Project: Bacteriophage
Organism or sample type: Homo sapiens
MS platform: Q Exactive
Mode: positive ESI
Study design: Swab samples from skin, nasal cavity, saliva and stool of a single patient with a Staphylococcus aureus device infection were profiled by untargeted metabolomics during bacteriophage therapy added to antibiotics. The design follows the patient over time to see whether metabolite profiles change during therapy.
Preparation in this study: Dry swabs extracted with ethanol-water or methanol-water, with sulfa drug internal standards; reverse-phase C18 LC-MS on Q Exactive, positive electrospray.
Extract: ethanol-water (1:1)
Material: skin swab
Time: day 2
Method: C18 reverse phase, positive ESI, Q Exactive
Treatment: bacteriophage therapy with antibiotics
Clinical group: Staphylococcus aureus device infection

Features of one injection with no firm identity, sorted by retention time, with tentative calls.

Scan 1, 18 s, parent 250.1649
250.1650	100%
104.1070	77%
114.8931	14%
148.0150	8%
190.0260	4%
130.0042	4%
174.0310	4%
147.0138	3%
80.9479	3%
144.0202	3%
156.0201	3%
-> Tentative composition C11H24NO5+.
Chance of each structure for C11H23NO5 [M+H]+: 14% 5-aminopentyl alpha-rhamnoside, CC1OC(OCCCCCN)C(O)C(O)C1O; 8% 6-(5-aminopentoxy)-2-(hydroxymethyl)oxane-3,4-diol, NCCCCCOC1CC(O)C(O)C(CO)O1; 78% other
Assigned peaks: 250.1650 precursor; 104.1070 C5H14NO+

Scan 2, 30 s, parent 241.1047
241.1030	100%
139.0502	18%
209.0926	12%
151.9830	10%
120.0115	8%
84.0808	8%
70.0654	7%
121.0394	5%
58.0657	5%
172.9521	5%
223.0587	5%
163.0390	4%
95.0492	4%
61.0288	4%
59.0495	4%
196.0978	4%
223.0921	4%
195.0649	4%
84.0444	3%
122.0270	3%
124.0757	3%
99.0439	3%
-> By mass alone: 124.0757 C7H10NO+, 121.0394 C6H5N2O+, 99.0439 C5H7O2+, 84.0808 C5H10N+, 84.0444 C4H6NO+, 70.0654 C4H8N+, 61.0288 C2H5O2+, 59.0495 C3H7O+, 58.0657 C3H8N+. No confident formula. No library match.

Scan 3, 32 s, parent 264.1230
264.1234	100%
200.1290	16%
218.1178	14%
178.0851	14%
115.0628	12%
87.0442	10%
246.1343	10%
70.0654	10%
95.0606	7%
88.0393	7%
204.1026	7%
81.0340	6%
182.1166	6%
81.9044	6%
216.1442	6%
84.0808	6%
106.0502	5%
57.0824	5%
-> C14H18NO4+; most likely C14H17NO4 as [M+H]+. No structure assigned.
Assigned peaks: 264.1234 precursor; 218.1178 C13H16NO2+ loss of CH2O2; 204.1026 C12H14NO2+ loss of C2H4O2; 106.0502 C3H8NO3+; 88.0393 C3H6NO2+; 87.0442 C4H7O2+; 84.0808 C5H10N+; 81.0340 C5H5O+; 70.0654 C4H8N+

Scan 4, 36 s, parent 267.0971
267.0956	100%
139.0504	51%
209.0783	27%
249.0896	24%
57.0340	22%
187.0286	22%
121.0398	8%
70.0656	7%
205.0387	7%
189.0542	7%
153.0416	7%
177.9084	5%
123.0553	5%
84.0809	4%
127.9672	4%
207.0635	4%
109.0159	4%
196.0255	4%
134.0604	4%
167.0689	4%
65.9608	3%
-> Mass differences fit C6H10O4 to 121.0398. By mass alone: 139.0504 C6H7N2O2+, 123.0553 C6H7N2O+, 84.0809 C5H10N+, 70.0656 C4H8N+, 57.0340 C3H5O+. No confident formula. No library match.

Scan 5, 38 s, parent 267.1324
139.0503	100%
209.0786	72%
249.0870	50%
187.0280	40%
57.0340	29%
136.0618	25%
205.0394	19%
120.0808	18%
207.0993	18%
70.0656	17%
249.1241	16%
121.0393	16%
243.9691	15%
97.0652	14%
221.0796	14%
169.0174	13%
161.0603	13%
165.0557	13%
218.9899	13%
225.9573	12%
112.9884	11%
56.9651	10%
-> By mass alone: 139.0503 C6H7N2O2+, 136.0618 C5H6N5+, 120.0808 C8H10N+, 97.0652 C6H9O+, 70.0656 C4H8N+, 57.0340 C3H5O+. No confident formula. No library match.

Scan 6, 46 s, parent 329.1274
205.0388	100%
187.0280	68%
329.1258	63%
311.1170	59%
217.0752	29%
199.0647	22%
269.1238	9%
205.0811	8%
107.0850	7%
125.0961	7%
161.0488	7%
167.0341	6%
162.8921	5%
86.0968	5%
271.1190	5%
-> Mass differences fit H2O to 311.1170. By mass alone: 125.0961 C8H13O+, 86.0968 C5H12N+. No confident formula. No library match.

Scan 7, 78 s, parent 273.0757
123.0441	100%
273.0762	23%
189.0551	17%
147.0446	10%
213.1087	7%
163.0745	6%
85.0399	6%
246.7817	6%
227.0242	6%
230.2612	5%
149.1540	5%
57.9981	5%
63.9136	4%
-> Composition C15H13O5+; not identified further. This scan alone may not settle the call.
Chance of each structure: 22% 3-Hydroxyphloretin, O=C(CCc1ccc(O)c(O)c1)c1c(O)cc(O)cc1O as [M+H-H2O]+; 9% Oc1ccc2c(c1)OC2CC1Oc2cc(O)cc(O)c21 as [M+H]+; 5% 3-(1,3-benzodioxol-5-yl)-1,3-dihydro-2-benzofuran-4,6-diol, Oc1cc(O)c2c(c1)COC2c1ccc2c(c1)OCO2 as [M+H]+; 64% other
Assigned peaks: 273.0762 precursor; 189.0551 C11H9O3+ loss of C4H4O2; 147.0446 C9H7O2+; 123.0441 C7H7O2+

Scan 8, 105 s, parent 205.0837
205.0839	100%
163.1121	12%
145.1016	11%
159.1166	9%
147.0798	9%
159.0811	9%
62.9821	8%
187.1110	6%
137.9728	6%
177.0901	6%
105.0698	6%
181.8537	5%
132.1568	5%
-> Tentative composition C10H14NaO3+. This ion alone may not settle the call.

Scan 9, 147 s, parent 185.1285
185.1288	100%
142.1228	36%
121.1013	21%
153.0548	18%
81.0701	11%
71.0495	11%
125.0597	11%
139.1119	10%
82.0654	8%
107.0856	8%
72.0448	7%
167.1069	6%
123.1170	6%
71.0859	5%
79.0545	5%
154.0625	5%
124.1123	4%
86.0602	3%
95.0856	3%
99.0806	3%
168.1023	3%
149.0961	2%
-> C9H17N2O2+; most likely C9H16N2O2 as [M+H]+. No structure assigned.
Assigned peaks: 185.1288 precursor; 168.1023 C9H14NO2+ loss of NH3; 142.1228 C8H16NO+ loss of HNCO; 125.0597 C7H9O2+ loss of C2H8N2; 124.1123 C8H14N+ loss of CH3NO2; 107.0856 C8H11+ loss of CH6N2O2; 99.0806 C6H11O+ loss of C3H6N2O; 95.0856 C7H11+ loss of C2H6N2O2; 86.0602 C4H8NO+ loss of C5H9NO; 82.0654 C5H8N+; 81.0701 C6H9+; 79.0545 C6H7+; 72.0448 C3H6NO+; 71.0859 C5H11+; 71.0495 C4H7O+

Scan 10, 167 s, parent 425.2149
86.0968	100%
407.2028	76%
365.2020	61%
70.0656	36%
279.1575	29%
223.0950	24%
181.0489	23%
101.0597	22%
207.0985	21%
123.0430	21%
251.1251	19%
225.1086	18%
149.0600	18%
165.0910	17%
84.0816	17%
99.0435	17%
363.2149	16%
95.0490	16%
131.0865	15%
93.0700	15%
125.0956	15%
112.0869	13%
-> Mass differences fit C6H10O4 to 279.1575. By mass alone: 112.0869 C5H10N3+, 101.0597 C5H9O2+, 95.0490 C6H7O+, 93.0700 C7H9+, 86.0968 C5H12N+, 70.0656 C4H8N+. No confident formula. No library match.

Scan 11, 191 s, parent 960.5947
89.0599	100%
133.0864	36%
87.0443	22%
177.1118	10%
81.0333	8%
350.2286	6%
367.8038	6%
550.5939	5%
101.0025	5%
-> [M+NH4]+ of C42H86O22, probably OCCOCCOCCOCCOCCOCCOCCOCCOCCOCCOCCOCCOCCOCCOCCOCCOCCOCCOCCOCCOCCO.
Chance of each structure for C42H86O22 [M+NH4]+: 76% OCCOCCOCCOCCOCCOCCOCCOCCOCCOCCOCCOCCOCCOCCOCCOCCOCCOCCOCCOCCOCCO; 24% other
Assigned peaks: 177.1118 C8H17O4+; 133.0864 C6H13O3+; 89.0599 C4H9O2+; 87.0443 C4H7O2+; 81.0333 C5H5O+

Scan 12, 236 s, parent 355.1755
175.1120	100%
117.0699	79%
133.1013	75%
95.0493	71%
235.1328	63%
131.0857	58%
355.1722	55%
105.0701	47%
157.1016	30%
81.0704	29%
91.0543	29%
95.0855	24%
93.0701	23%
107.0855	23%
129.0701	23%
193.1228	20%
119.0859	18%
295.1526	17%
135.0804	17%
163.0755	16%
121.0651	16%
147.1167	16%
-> Mass differences fit C6H10O5 to 193.1228, C6H12O6 to 175.1120. Candidate ion formulas, none certain: C18H27O7+ (score 0.83, explains 97%). Top candidate: [M+H]+ of C18H26O7. Assuming C18H27O7+: assigned ions: 235.1328 C14H19O3+, 193.1228 C12H17O2+, 175.1120 C12H15O+, 163.0755 C10H11O2+, 157.1016 C12H13+, 147.1167 C11H15+, 135.0804 C9H11O+, 133.1013 C10H13+, 131.0857 C10H11+, 129.0701 C10H9+, 121.0651 C8H9O+, 119.0859 C9H11+, 117.0699 C9H9+, 107.0855 C8H11+, 105.0701 C8H9+, 95.0855 C7H11+, 95.0493 C6H7O+, 93.0701 C7H9+, 91.0543 C7H7+, 81.0704 C6H9+. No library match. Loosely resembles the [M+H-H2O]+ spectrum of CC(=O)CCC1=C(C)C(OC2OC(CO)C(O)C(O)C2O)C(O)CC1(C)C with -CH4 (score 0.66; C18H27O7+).

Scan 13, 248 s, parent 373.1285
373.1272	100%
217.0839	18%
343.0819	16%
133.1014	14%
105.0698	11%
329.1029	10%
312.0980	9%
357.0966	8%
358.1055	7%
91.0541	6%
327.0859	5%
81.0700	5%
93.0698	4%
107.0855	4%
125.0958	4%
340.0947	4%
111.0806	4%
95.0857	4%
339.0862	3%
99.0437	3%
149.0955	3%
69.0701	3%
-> C20H21O7+; most likely C20H20O7 as [M+H]+. No structure assigned.
Assigned peaks: 373.1272 precursor; 358.1055 C19H18O7+•; 357.0966 C19H17O7+ loss of CH4; 343.0819 C18H15O7+ loss of C2H6; 340.0947 C19H16O6+•; 339.0862 C19H15O6+ loss of CH6O; 329.1029 C18H17O6+ loss of C2H4O; 327.0859 C18H15O6+ loss of C2H6O; 149.0955 C10H13O+; 133.1014 C10H13+; 125.0958 C8H13O+; 111.0806 C7H11O+; 107.0855 C8H11+; 105.0698 C8H9+; 99.0437 C5H7O2+; 95.0857 C7H11+; 93.0698 C7H9+; 91.0541 C7H7+; 81.0700 C6H9+; 69.0701 C5H9+

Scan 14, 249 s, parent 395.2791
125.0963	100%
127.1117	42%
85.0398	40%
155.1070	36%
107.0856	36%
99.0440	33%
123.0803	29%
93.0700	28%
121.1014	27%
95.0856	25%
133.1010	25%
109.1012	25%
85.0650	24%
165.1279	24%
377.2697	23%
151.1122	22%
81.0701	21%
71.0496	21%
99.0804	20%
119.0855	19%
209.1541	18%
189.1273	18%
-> Tentative composition C23H39O5+. This spectrum alone may not be enough to confirm it.
Assigned peaks: 377.2697 C23H37O4+ loss of H2O; 209.1541 C13H21O2+; 189.1273 C13H17O+; 165.1279 C11H17O+; 155.1070 C9H15O2+; 151.1122 C10H15O+; 133.1010 C10H13+; 127.1117 C8H15O+; 125.0963 C8H13O+; 123.0803 C8H11O+; 121.1014 C9H13+; 119.0855 C9H11+; 109.1012 C8H13+; 107.0856 C8H11+; 99.0804 C6H11O+; 99.0440 C5H7O2+; 95.0856 C7H11+; 93.0700 C7H9+; 85.0650 C5H9O+; 81.0701 C6H9+; 71.0496 C4H7O+

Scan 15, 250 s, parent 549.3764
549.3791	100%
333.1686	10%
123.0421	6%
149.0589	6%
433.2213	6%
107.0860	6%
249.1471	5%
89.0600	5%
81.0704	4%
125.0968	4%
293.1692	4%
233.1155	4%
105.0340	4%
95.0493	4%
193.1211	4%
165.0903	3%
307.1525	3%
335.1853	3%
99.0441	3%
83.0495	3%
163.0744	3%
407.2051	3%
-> Tentative composition C30H54NaO7+. This spectrum alone may not be enough to confirm it.
Assigned peaks: 549.3791 precursor; 407.2051 C20H32NaO7+; 307.1525 C15H24NaO5+; 249.1471 C13H22NaO3+; 233.1155 C12H18NaO3+; 165.0903 C10H13O2+; 149.0589 C9H9O2+; 125.0968 C8H13O+; 123.0421 C5H8NaO2+; 107.0860 C8H11+; 105.0340 C7H5O+; 99.0441 C5H7O2+; 95.0493 C6H7O+; 83.0495 C5H7O+; 81.0704 C6H9+

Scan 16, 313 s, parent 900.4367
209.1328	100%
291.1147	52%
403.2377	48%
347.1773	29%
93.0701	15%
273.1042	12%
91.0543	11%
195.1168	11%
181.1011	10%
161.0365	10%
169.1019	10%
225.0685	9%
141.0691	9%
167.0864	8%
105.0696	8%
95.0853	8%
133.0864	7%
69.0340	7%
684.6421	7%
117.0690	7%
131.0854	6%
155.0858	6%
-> By mass alone: 155.0858 C12H11+, 133.0864 C6H13O3+, 131.0854 C10H11+, 105.0696 C8H9+, 95.0853 C7H11+, 93.0701 C7H9+, 91.0543 C7H7+, 69.0340 C4H5O+. No confident formula. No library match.

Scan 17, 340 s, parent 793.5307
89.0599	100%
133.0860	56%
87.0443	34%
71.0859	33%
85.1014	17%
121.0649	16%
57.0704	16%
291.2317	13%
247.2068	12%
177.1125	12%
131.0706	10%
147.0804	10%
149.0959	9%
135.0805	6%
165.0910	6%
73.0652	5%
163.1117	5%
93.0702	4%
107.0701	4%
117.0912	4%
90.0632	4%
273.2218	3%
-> [M+H]+ of C41H76O14; a weak lead is CCCCCCCCCc1ccc(OCCOCCOCCOCCOCCOCCOCCOCCOCCOCCOCCOCCOCCO)cc1 or something close to it.
Chance of each structure for C41H76O14 [M+H]+: 31% CCCCCCCCCc1ccc(OCCOCCOCCOCCOCCOCCOCCOCCOCCOCCOCCOCCOCCO)cc1; 5% CCC(C)CCC(CC)c1ccc(OCCOCCOCCOCCOCCOCCOCCOCCOCCOCCOCCOCCOCCO)cc1; 3% CCCCCCC(C)(C)c1ccc(OCCOCCOCCOCCOCCOCCOCCOCCOCCOCCOCCOCCOCCO)cc1; 61% other
Assigned peaks: 291.2317 C19H31O2+; 247.2068 C17H27O+; 177.1125 C8H17O4+; 165.0910 C10H13O2+; 163.1117 C11H15O+; 149.0959 C10H13O+; 147.0804 C10H11O+; 135.0805 C9H11O+; 133.0860 C6H13O3+; 131.0706 C6H11O3+; 121.0649 C8H9O+; 89.0599 C4H9O2+; 87.0443 C4H7O2+; 85.1014 C6H13+; 73.0652 C4H9O+; 71.0859 C5H11+; 57.0704 C4H9+

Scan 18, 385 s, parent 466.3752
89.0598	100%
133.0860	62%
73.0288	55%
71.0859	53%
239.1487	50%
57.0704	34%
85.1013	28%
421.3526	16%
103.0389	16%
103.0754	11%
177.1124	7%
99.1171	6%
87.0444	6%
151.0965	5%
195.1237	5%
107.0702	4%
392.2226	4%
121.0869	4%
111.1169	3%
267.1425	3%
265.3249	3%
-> C24H52NO7+; most likely C24H48O7 as [M+NH4]+. No structure assigned. This scan alone may not settle the call.
Chance of each structure for C24H48O7 [M+NH4]+: 6% CCCCCCCCCCCCCC(=O)OCCOCCOCCOCCOCCO; 5% CCCCCCCCCCCCCOCCOCCOCCOCCOCCOC=O (in silico); 3% CCCCCCCCCCCCOCCOCCOCCOCCOCCOC(C)=O; 86% other
Assigned peaks: 421.3526 C23H49O6+ loss of CH3NO; 239.1487 C10H23O6+; 195.1237 C8H19O5+; 151.0965 C6H15O4+; 103.0754 C5H11O2+; 103.0389 C4H7O3+; 99.1171 C7H15+; 87.0444 C4H7O2+; 85.1013 C6H13+; 73.0288 C3H5O2+; 71.0859 C5H11+; 57.0704 C4H9+

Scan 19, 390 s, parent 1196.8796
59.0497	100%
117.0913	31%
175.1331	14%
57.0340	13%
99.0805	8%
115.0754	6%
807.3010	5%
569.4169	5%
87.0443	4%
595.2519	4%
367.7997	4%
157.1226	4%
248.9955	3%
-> Tentatively CC(O)COC(C)COC(C)COC(C)COC(C)COC(C)COC(C)COC(C)COC(C)COC(C)COC(C)COC(C)COC(C)COC(C)COC(C)COC(C)COC(C)COC(C)COC(C)COC(C)CO (C60H122O21, [M+NH4]+). Likely class: Organooxygen compounds.
Chance of each structure for C60H122O21 [M+NH4]+: 53% CC(O)COC(C)COC(C)COC(C)COC(C)COC(C)COC(C)COC(C)COC(C)COC(C)COC(C)COC(C)COC(C)COC(C)COC(C)COC(C)COC(C)COC(C)COC(C)COC(C)CO; 47% other
Assigned peaks: 175.1331 C9H19O3+; 117.0913 C6H13O2+; 115.0754 C6H11O2+; 99.0805 C6H11O+; 87.0443 C4H7O2+; 59.0497 C3H7O+; 57.0340 C3H5O+

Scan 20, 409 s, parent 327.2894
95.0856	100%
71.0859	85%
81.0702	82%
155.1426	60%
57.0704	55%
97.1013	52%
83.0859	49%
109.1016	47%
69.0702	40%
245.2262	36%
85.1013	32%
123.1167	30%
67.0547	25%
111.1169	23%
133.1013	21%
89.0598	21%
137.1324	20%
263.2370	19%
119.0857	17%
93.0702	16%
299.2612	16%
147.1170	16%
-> C20H39O3+; most likely C20H38O3 as [M+H]+. No structure assigned.
Chance of each structure for C20H38O3 [M+H]+: 16% ethyl 8-(3-octyloxiran-2-yl)octanoate, CCCCCCCCC1OC1CCCCCCCC(=O)OCC; 84% other
Assigned peaks: 263.2370 C18H31O+ loss of C2H8O2; 245.2262 C18H29+ loss of C2H10O3; 155.1426 C10H19O+; 147.1170 C11H15+; 137.1324 C10H17+; 133.1013 C10H13+; 123.1167 C9H15+; 119.0857 C9H11+; 111.1169 C8H15+; 109.1016 C8H13+; 97.1013 C7H13+; 95.0856 C7H11+; 93.0702 C7H9+; 85.1013 C6H13+; 83.0859 C6H11+; 81.0702 C6H9+; 71.0859 C5H11+; 69.0702 C5H9+; 67.0547 C5H7+; 57.0704 C4H9+
